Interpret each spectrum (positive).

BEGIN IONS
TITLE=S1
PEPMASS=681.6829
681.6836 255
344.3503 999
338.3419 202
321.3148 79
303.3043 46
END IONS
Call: Candidate ion formulas, none certain: C43H89N2O3+, score 0.54. If right, neutral C43H88N2O3, [M+H]+. Assuming C43H89N2O3+: peaks explained: 344.3503 C21H46NO2+, 338.3419 C22H44NO+, 321.3148 C22H41O+, 303.3043 C22H39+. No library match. Retention 4.5 min.

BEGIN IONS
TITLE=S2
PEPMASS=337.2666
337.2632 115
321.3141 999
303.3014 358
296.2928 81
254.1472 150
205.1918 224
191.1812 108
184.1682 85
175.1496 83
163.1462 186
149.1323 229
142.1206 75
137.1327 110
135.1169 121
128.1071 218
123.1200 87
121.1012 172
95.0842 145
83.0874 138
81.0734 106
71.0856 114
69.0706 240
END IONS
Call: Low-mass fragments fit 149.1323 C11H17+, 121.1012 C9H13+, 69.0706 C5H9+. No formula scored well. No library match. Retention 4.6 min.

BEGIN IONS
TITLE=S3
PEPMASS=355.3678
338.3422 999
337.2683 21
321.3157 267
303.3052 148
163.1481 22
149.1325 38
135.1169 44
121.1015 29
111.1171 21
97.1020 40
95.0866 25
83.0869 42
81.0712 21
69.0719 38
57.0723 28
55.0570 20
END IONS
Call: Precursor loses NH3 to 338.3422. Main product ions: 338.3422 C22H44NO+, 135.1169 C10H15+. Ion formula probably C22H47N2O+. (p = 0.81). Retention 4.6 min.

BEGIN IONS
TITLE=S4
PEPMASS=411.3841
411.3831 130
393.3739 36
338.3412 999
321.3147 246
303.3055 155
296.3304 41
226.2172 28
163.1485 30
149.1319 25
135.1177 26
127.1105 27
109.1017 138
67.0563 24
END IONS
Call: Ion formula probably C26H51O3+. A better scan would help confirm this. Some main peaks are unassigned, so the spectrum may be mixed. Retention 4.6 min.

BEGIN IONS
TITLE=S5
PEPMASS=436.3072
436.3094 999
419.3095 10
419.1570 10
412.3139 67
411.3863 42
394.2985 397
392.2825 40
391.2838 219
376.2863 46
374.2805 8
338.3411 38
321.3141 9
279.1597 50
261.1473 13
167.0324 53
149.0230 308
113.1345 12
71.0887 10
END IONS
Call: Precursor loses C2H2O to 394.2985, C2H4O2 to 376.2863. No formula scored well. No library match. Retention 4.6 min.

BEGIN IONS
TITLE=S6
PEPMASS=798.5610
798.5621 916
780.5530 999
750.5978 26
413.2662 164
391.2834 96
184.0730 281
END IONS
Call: Precursor loses H2O to 780.5530. Main product ions: 780.5530 C44H79NO8P+, 391.2834 C24H39O4+, 184.0730 C5H15NO4P+. Likely formula C44H80NO9P ([M+H]+, ion C44H81NO9P+). (p = 0.90). Retention 4.6 min.

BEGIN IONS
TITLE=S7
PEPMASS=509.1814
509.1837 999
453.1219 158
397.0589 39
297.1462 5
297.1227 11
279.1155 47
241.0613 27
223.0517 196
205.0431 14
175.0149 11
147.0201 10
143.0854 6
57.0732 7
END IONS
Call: Reads as metal adduct ion. (p = 0.66). Retention 4.8 min.

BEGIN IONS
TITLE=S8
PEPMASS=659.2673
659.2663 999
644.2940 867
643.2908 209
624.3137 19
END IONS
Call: Ion formula probably C33H50KO7P2+. Another ion of the same compound would help confirm this. Some main peaks are unassigned, so the spectrum may be mixed. Retention 4.8 min.

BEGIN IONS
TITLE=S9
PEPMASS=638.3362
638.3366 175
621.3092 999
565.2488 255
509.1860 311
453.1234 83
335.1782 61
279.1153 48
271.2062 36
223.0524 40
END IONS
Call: Precursor loses NH3 to 621.3092. Fragments: 621.3092 C33H51O7P2+, 565.2488 C29H43O7P2+, 509.1860 C25H35O7P2+, 453.1234 C21H27O7P2+. Ion formula probably C33H54NO7P2+. (p = 0.59). Retention 4.9 min.
Structure candidates for C33H50O7P2 [M+NH4]+, most likely first: 39% CC(C)(C)c1ccc(OP2OCC3(CO2)COP(=O)(Oc2ccc(C(C)(C)C)cc2C(C)(C)C)OC3)c(C(C)(C)C)c1; 61% not listed

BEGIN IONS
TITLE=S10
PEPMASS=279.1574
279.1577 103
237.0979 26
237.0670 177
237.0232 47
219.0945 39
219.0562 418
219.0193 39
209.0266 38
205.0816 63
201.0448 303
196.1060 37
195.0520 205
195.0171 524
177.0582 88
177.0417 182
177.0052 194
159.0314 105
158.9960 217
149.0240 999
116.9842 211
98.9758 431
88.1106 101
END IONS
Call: Likely formula C16H22O4 ([M+H]+, ion C16H23O4+). Some main peaks are unassigned, so the spectrum may be mixed. Retention 5.0 min.

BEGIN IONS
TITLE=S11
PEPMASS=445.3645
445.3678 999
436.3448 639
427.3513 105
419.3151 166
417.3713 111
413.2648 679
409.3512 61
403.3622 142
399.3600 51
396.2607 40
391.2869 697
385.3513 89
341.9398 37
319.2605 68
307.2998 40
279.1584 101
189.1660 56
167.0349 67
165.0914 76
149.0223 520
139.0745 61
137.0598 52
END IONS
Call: Precursor loses CO to 417.3713. Ion formula probably C29H49O3+. A better scan would help confirm this. Some main peaks are unassigned, so the spectrum may be mixed. Retention 5.0 min.

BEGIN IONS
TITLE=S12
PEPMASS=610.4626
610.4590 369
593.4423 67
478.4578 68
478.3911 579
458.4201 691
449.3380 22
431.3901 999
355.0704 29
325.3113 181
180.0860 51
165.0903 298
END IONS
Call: Fragment formulas: 458.4201 C27H56NO4+, 431.3901 C29H51O2+. Ion formula probably C35H64NO7+. (p = 0.80). Retention 5.0 min.

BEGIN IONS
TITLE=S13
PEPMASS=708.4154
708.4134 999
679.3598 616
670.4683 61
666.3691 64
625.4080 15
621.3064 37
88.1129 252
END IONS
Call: Precursor loses C3H6 to 666.3691. Low-mass fragments fit 88.1129 C5H14N+. No formula scored well. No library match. Retention 5.0 min.

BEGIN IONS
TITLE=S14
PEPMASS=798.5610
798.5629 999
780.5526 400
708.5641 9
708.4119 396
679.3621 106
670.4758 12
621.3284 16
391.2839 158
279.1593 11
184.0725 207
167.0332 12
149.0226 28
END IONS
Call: Precursor loses H2O to 780.5526. Main product ions: 780.5526 C44H79NO8P+, 391.2839 C24H39O4+, 184.0725 C5H15NO4P+. Likely formula C44H80NO9P ([M+H]+, ion C44H81NO9P+). Likely class: Glycerophospholipids. (p = 0.86). Retention 5.0 min.

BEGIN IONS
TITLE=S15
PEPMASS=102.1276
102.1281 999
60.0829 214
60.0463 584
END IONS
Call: Ion formula probably C6H16N+. Retention 5.1 min.

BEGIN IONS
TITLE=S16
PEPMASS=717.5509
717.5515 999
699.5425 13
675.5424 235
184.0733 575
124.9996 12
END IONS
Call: Precursor loses C2H2O to 675.5424. Peaks explained: 675.5424 C37H76N2O6P+, 184.0733 C5H15NO4P+. Likely formula C39H77N2O7P ([M+H]+, ion C39H78N2O7P+). (p = 0.78). Retention 5.1 min.

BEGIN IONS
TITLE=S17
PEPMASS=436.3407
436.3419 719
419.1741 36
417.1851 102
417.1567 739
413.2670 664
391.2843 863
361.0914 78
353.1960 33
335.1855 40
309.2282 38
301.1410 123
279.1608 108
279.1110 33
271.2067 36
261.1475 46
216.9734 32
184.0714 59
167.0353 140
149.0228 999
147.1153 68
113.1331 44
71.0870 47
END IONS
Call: Precursor loses C2H7N to 391.2843. Likely formula C26H42O4 ([M+NH4]+, ion C26H46NO4+). Likely class: Benzene and substituted derivatives. A better scan would help confirm this. (p = 0.88). Retention 5.2 min.

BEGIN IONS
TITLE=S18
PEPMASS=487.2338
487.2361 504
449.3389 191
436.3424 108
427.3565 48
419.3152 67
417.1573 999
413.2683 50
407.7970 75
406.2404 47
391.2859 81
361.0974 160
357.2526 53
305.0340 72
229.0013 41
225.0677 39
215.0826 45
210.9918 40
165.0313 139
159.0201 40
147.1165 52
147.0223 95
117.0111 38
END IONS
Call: Main product ions: 417.1573 C19H31O6P2+, 361.0974 C15H23O6P2+, 305.0340 C11H15O6P2+. Likely formula C24H40O6P2 ([M+H]+, ion C24H41O6P2+). (p = 0.71). Retention 5.2 min.
Structure candidates for C24H40O6P2 [M+H]+, most likely first: 20% CC(C)(C)COP1OCC2(CO1)COP(Oc1ccc(C(C)(C)C)cc1C(C)(C)C)OC2 (in silico); 80% not listed

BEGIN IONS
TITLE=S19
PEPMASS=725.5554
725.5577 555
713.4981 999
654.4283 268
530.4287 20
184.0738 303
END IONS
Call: Ion formula probably C41H78N2O6P+. A better scan would help confirm this. Some main peaks are unassigned, so the spectrum may be mixed. Retention 5.2 min.

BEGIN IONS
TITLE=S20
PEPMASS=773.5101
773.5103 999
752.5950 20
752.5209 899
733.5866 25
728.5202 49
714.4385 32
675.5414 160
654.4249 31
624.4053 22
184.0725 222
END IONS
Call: Ion formula probably C45H74O8P+. Retention 5.2 min.

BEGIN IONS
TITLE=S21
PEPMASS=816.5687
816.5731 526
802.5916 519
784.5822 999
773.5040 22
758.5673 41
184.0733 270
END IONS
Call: Assigned ions: 758.5673 C42H81NO8P+, 184.0733 C5H15NO4P+. Ion formula probably C44H83NO10P+. Retention 5.2 min.

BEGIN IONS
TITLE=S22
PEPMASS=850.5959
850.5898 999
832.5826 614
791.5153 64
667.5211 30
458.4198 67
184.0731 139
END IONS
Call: Peaks explained: 832.5826 C48H83NO8P+, 458.4198 C27H56NO4+, 184.0731 C5H15NO4P+. Likely the lipid PC 40:6;O (C48H84NO9P, [M+H]+). (p = 0.81). Retention 5.2 min.

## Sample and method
Preparation in this study: Plasma from 10-month-old offspring analysed by untargeted QTOF LC-MS; pooled plasma, experiment pool and lipid standard runs included.
Run type: pooled QC
Project: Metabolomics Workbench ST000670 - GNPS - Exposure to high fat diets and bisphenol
